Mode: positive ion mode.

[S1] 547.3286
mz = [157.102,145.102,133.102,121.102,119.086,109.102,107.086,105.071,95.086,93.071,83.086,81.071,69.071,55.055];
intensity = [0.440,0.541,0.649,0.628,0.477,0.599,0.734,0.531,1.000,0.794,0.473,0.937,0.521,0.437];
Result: By mass alone: 157.102 C12H13+, 119.086 C9H11+, 109.102 C8H13+, 107.086 C8H11+, 105.071 C8H9+, 95.086 C7H11+, 93.071 C7H9+, 83.086 C6H11+, 81.071 C6H9+, 69.071 C5H9+, 55.055 C4H7+. Retention 7.1 min.

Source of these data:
Organism: Euphorbiaceae
Acquired on: Q-Exactive Plus
Preparation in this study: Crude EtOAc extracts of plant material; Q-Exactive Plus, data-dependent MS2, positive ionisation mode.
Material: plant crude extract
Extract: ethyl acetate
Method: Q-Exactive Plus, ddMS2, positive mode
Setting: New Caledonia
Dataset: New Caledonian Euphorbiaceae part1
Repository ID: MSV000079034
